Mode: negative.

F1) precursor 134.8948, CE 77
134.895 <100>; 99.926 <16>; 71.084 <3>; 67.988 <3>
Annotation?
Reads as inorganic or metal-containing ion. A better scan would help confirm this. The spectrum may be mixed. Eluted at 1163 s.

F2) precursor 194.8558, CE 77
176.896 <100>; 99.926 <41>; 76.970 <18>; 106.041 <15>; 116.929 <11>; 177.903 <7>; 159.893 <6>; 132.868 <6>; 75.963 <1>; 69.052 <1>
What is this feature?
Reads as inorganic or metal-containing ion. The spectrum may be mixed. Eluted at 1163 s.

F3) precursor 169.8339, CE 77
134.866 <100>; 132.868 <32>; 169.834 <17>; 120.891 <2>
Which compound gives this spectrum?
Reads as inorganic or metal-containing ion. A better scan would help confirm this. Eluted at 1163 s.

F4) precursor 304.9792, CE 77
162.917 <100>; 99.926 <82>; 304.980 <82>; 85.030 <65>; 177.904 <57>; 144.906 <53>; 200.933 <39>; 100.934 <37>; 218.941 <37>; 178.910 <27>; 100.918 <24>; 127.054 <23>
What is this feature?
Reads as inorganic or metal-containing ion. Eluted at 1163 s.

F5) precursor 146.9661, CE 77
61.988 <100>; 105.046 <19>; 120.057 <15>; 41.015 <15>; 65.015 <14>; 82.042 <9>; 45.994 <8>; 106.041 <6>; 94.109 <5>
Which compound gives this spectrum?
Unknown. The spectrum may be mixed. Eluted at 1164 s.

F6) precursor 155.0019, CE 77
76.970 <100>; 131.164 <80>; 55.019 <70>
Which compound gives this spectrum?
Tentative composition C3H7O5S-. Eluted at 1164 s.
Peak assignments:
- 76.970 = CHO2S-
- 55.019 = C3H3O-
Possible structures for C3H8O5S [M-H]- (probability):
- methyl 2,2-dihydroxyethanesulfonate, COS(=O)(=O)CC(O)O (0.08)
- 2-hydroxypropan-2-yl hydrogen sulfate, CC(C)(O)OS(=O)(=O)O (0.03)
- other (0.89)

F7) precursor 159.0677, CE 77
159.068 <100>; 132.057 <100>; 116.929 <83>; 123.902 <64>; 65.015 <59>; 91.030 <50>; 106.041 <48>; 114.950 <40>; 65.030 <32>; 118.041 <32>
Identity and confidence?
Ion C8H7N4-, likely [M-H]- of C8H8N4; structure open. Eluted at 1164 s.
Peak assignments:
- 159.068 = precursor
- 132.057 = C7H6N3-
- 118.041 = C6H4N3-
- 106.041 = C5H4N3-
- 91.030 = C5H3N2-
- 65.015 = C3HN2-

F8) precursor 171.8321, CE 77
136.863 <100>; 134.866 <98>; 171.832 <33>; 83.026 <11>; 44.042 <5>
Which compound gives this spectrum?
Reads as inorganic or metal-containing ion. A better scan would help confirm this. Eluted at 1165 s.

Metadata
Source: Escherichia coli
Instrument: Thermo Orbitrap Exploris 240
Material: bacterial cell pellet
Strain: clinical isolate
Treatment: untreated growth control
Time: 2 h
This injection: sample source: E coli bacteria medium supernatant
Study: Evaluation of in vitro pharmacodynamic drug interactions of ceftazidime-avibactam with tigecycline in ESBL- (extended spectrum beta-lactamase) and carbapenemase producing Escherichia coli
